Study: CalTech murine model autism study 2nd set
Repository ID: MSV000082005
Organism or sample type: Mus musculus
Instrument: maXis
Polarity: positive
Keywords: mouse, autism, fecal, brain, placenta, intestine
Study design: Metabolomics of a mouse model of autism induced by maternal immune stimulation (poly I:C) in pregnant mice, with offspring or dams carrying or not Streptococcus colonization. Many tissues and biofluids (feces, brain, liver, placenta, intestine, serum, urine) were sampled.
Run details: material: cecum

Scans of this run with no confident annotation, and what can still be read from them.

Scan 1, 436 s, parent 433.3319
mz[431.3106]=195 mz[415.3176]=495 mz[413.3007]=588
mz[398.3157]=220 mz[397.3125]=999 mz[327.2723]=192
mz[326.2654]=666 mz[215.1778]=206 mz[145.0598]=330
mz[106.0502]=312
Ion formula C27H45O4+; adduct and structure open. Much of the strong signal is not assigned to this ion.

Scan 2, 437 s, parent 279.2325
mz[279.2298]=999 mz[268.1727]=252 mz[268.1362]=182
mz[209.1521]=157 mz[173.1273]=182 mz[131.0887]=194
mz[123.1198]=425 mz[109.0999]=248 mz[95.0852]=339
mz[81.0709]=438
Ion formula C18H31O2+; adduct and structure open.

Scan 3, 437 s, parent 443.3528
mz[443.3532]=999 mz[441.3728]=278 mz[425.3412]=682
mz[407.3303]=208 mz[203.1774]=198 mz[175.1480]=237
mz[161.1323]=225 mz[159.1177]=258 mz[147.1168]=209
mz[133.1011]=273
C29H47O3+; most likely C29H46O3 as [M+H]+. No structure assigned. (p = 0.76).
Annotated peaks: 133.1011 C10H13+; 147.1168 C11H15+; 159.1177 C12H15+; 161.1323 C12H17+; 175.1480 C13H19+; 407.3303 C29H43O+ (2 H2O lost); 425.3412 C29H45O2+ (H2O lost); 443.3532 precursor

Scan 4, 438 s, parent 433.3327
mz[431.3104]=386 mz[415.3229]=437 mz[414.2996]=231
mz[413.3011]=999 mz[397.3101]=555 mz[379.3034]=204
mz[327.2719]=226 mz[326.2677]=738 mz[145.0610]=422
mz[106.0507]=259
Ion formula C27H45O4+; adduct and structure open.

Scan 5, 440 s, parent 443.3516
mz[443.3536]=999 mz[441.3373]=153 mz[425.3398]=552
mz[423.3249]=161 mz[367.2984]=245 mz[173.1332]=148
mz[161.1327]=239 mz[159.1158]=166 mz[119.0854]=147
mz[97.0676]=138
Ion formula probably C29H47O3+. (p = 0.89).
Annotated peaks: 119.0854 C9H11+; 159.1158 C12H15+; 161.1327 C12H17+; 173.1332 C13H17+; 367.2984 C26H39O+ (C3H8O2 lost); 425.3398 C29H45O2+ (H2O lost); 443.3536 precursor

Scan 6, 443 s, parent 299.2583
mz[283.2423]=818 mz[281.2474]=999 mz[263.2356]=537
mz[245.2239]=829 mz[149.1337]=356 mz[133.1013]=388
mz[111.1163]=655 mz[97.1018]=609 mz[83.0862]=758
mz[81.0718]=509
Ion formula C18H35O3+; adduct and structure open. (p = 1.00).
Annotated peaks: 83.0862 C6H11+; 97.1018 C7H13+; 111.1163 C8H15+; 133.1013 C10H13+; 149.1337 C11H17+; 263.2356 C18H31O+ (2 H2O lost); 281.2474 C18H33O2+ (H2O lost)

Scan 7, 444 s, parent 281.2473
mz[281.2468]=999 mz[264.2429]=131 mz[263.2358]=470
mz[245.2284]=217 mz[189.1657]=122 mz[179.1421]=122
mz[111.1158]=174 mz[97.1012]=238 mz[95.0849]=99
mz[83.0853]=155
C18H33O2+; most likely C18H32O2 as [M+H]+. No structure assigned. Likely class: Fatty Acyls. (p = 0.83).
Annotated peaks: 83.0853 C6H11+; 95.0849 C7H11+; 97.1012 C7H13+; 111.1158 C8H15+; 179.1421 C12H19O+; 245.2284 C18H29+ (2 H2O lost); 263.2358 C18H31O+ (H2O lost); 281.2468 precursor

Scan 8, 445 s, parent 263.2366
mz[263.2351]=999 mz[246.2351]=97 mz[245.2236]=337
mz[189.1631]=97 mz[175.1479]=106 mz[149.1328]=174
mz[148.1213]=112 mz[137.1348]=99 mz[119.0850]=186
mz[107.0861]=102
Ion formula C18H31O+; adduct and structure open.

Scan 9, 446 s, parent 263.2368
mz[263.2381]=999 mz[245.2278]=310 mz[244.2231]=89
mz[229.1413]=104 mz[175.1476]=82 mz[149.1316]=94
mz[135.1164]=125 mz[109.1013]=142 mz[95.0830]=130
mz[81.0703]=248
Ion formula C18H31O+; adduct and structure open.

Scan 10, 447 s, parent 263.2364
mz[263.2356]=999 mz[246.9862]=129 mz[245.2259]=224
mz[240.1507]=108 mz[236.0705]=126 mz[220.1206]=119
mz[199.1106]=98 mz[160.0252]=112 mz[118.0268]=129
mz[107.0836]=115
Ion formula probably C18H31O+.

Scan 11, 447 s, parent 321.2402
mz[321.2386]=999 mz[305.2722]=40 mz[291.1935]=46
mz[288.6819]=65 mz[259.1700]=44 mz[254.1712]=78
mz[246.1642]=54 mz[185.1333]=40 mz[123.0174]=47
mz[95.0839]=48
Ion formula C18H34NaO3+; adduct and structure open. Another ion of the same compound would help confirm this.

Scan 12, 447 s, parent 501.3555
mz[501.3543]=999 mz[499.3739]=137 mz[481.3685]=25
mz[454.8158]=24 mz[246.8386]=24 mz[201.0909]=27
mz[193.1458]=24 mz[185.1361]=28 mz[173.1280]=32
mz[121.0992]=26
Ion formula probably C29H50NaO5+. Another ion of the same compound would help confirm this.

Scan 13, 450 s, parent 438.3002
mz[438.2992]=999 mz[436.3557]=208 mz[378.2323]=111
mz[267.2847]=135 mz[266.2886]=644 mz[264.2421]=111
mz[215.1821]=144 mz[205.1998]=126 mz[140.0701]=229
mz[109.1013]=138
Ion formula C21H45NO6P+; adduct and structure open. This scan alone may not settle the call.

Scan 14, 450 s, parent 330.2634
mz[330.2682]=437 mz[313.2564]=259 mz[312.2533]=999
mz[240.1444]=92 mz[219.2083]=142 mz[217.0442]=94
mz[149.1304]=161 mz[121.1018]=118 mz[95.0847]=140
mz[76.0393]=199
C18H36NO4+; most likely C18H35NO4 as [M+H]+. No structure assigned. (p = 0.88).
Annotated peaks: 76.0393 C2H6NO2+; 95.0847 C7H11+; 121.1018 C9H13+; 312.2533 C18H34NO3+ (H2O lost)
Ranked candidates for C18H35NO4 [M+H]+: 3-hydroxyhexadecanoyl glycine, CCCCCCCCCCCCCC(O)CC(=O)NCC(=O)O (31%); not listed (69%)

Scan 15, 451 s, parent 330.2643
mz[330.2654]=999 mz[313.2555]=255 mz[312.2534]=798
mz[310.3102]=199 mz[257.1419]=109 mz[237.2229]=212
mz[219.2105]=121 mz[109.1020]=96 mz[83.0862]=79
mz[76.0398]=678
[M+H]+ of C18H35NO4; a weak lead is 3-hydroxyhexadecanoyl glycine, CCCCCCCCCCCCCC(O)CC(=O)NCC(=O)O or something close to it. This scan alone may not settle the call. (p = 0.54).
Annotated peaks: 76.0398 C2H6NO2+; 83.0862 C6H11+; 109.1020 C8H13+; 219.2105 C16H27+; 237.2229 C16H29O+ (C2H7NO3 lost); 312.2534 C18H34NO3+ (H2O lost); 330.2654 precursor
Ranked candidates for C18H35NO4 [M+H]+: 3-hydroxyhexadecanoyl glycine, CCCCCCCCCCCCCC(O)CC(=O)NCC(=O)O (19%); not listed (81%)

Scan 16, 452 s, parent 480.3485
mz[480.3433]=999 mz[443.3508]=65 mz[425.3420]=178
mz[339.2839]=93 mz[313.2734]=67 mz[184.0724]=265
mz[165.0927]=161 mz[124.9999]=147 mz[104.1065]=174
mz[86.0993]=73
Tentatively the lipid LPC O-16:1 (C24H50NO6P, [M+H]+). (p = 0.58).
Annotated peaks: 104.1065 C5H14NO+; 124.9999 C2H6O4P+; 184.0724 C5H15NO4P+; 313.2734 C19H37O3+; 425.3420 C22H50O5P+ (C2HNO lost); 480.3433 precursor

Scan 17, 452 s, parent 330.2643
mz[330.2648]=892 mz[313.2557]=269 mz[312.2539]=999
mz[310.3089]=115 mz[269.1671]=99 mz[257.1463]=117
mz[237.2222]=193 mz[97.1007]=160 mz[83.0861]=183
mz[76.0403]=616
[M+H]+ of C18H35NO4; a weak lead is 3-hydroxyhexadecanoyl glycine, CCCCCCCCCCCCCC(O)CC(=O)NCC(=O)O or something close to it. Likely class: Carboxylic acids and derivatives. (p = 0.58).
Annotated peaks: 76.0403 C2H6NO2+; 83.0861 C6H11+; 97.1007 C7H13+; 237.2222 C16H29O+ (C2H7NO3 lost); 312.2539 C18H34NO3+ (H2O lost); 330.2648 precursor
Ranked candidates for C18H35NO4 [M+H]+: 3-hydroxyhexadecanoyl glycine, CCCCCCCCCCCCCC(O)CC(=O)NCC(=O)O (19%); not listed (81%)

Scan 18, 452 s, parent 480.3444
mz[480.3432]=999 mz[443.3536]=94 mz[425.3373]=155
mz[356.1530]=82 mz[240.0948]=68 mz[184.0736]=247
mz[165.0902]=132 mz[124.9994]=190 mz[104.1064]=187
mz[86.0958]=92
C24H51NO6P+; most likely C24H50NO6P as [M+H]+. No structure assigned. (p = 0.83).
Annotated peaks: 86.0958 C5H12N+; 104.1064 C5H14NO+; 124.9994 C2H6O4P+; 165.0902 C10H13O2+; 184.0736 C5H15NO4P+; 425.3373 C22H50O5P+ (C2HNO lost); 480.3432 precursor
Ranked candidates for C24H50NO6P [M+H]+: CCCCCCCCCCCCCCC=COCC(CO)OP(=O)([O-])OCC[N+](C)(C)C (10%); not listed (90%)

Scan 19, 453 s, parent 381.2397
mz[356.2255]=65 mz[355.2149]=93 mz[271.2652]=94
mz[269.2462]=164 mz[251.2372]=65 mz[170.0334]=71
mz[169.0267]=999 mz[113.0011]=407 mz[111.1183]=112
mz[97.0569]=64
Ion formula probably C18H38O6P+. This scan alone may not settle the call. (p = 0.72).
Annotated peaks: 113.0011 CH6O4P+; 169.0267 C4H10O5P+; 251.2372 C17H31O+; 269.2462 C17H33O2+; 271.2652 C17H35O2+

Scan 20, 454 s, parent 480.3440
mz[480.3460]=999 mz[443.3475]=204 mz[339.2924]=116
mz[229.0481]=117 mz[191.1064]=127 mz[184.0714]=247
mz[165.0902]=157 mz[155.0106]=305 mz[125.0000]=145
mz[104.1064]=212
Tentatively the lipid LPC O-16:1 (C24H50NO6P, [M+H]+).

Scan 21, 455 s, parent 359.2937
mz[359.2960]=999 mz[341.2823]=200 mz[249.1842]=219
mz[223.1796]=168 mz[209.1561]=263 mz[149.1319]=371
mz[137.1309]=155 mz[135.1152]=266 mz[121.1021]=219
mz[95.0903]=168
Ion formula probably C24H39O2+.

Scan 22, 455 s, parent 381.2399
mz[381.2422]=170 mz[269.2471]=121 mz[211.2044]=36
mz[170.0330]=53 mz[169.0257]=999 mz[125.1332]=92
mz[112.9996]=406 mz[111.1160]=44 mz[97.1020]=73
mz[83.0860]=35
Ion formula probably C18H38O6P+. This scan alone may not settle the call. (p = 0.73).
Annotated peaks: 97.1020 C7H13+; 111.1160 C8H15+; 112.9996 CH6O4P+; 125.1332 C9H17+; 169.0257 C4H10O5P+; 269.2471 C17H33O2+; 381.2422 precursor

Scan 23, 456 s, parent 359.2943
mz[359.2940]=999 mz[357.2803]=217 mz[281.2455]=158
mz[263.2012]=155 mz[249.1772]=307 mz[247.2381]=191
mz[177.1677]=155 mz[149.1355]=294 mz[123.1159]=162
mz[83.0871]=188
Ion formula C24H39O2+; adduct and structure open. This scan alone may not settle the call. Much of the strong signal is not assigned to this ion.

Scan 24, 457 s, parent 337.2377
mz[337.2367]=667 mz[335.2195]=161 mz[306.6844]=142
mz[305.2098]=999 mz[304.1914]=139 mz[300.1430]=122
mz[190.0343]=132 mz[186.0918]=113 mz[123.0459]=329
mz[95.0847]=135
Ion formula C20H33O4+; adduct and structure open.

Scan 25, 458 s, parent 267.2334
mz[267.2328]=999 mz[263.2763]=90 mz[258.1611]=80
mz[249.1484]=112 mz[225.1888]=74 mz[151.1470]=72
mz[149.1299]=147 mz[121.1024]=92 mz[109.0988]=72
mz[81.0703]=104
Ion formula probably C17H31O2+.

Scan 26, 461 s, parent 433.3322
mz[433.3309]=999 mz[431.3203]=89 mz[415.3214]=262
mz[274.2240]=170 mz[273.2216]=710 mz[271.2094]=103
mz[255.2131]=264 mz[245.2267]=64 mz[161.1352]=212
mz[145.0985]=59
Ion formula C27H45O4+; adduct and structure open. This scan alone may not settle the call. (p = 0.95).
Annotated peaks: 245.2267 C18H29+; 273.2216 C19H29O+; 415.3214 C27H43O3+ (H2O lost); 433.3309 precursor
Ranked candidates for C27H44O4 [M+H]+: CC1COC(C2(O)OC3CC4C5CCC6CC(O)CCC6(C)C5CCC4(C)C3C2C)C1 (12%); CC1COC2(OC3CC4C5CCC6CC(O)CCC6(C)C5CCC4(C)C3C2C)C1CO (10%); CC1C2C(CC3C4CCC5CC(O)CCC5(C)C4C(O)CC32C)OC12CCC(C)(C)O2 (7%); CC1COC2(OC3CC4C5CCC6CC(O)CCC6(C)C5CCC4(C)C3C2C)C(O)C1 (5%); not listed (66%)

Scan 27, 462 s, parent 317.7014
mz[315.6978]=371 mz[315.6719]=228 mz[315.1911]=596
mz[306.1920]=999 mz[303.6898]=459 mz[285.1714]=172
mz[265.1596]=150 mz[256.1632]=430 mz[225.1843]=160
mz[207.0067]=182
No formula scored well. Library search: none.

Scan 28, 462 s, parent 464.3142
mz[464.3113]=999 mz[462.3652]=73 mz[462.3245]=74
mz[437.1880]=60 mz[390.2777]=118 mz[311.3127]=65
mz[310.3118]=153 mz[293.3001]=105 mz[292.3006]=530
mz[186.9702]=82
Tentatively the lipid LPE O-18:2 (C23H46NO6P, [M+H]+). (p = 0.58).
Annotated peaks: 292.3006 C20H38N+; 310.3118 C20H40NO+; 390.2777 C20H41NO4P+ (C3H6O2 lost); 464.3113 precursor

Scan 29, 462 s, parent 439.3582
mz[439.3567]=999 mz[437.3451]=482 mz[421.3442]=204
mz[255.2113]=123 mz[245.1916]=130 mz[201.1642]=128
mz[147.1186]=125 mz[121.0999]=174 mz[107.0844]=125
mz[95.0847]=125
Ion formula C30H47O2+; adduct and structure open.

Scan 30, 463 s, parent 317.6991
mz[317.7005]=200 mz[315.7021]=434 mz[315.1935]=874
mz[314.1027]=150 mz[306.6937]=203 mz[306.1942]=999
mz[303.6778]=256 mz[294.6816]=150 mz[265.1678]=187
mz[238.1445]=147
No formula scored well. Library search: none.

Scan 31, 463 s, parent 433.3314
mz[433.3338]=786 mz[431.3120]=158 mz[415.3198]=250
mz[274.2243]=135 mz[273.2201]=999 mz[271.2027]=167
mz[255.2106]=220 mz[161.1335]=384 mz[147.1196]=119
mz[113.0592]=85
Ion formula C27H45O4+; adduct and structure open. This scan alone may not settle the call. (p = 0.95).
Annotated peaks: 113.0592 C6H9O2+; 161.1335 C12H17+; 255.2106 C19H27+; 273.2201 C19H29O+; 415.3198 C27H43O3+ (H2O lost); 433.3338 precursor
Ranked candidates for C27H44O4 [M+H]+: CC1COC(C2(O)OC3CC4C5CCC6CC(O)CCC6(C)C5CCC4(C)C3C2C)C1 (12%); CC1COC2(OC3CC4C5CCC6CC(O)CCC6(C)C5CCC4(C)C3C2C)C1CO (10%); CC1C2C(CC3C4CCC5CC(O)CCC5(C)C4C(O)CC32C)OC12CCC(C)(C)O2 (7%); CC1COC2(OC3CC4C5CCC6CC(O)CCC6(C)C5CCC4(C)C3C2C)C(O)C1 (5%); not listed (66%)

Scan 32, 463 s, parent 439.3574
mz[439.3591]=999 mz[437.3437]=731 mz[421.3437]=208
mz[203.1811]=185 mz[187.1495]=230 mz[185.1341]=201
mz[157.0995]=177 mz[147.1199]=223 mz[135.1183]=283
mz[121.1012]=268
Ion formula C30H47O2+; adduct and structure open.

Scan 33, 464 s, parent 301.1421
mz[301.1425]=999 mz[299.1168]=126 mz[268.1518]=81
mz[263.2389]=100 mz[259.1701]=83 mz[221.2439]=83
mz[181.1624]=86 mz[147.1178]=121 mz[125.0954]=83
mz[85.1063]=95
Ion formula probably C16H22NaO4+. Another ion of the same compound would help confirm this.

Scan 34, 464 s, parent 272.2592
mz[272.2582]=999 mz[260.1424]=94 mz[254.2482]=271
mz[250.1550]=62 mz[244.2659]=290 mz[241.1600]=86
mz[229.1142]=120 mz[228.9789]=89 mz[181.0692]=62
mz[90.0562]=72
Ion formula C16H34NO2+; adduct and structure open.
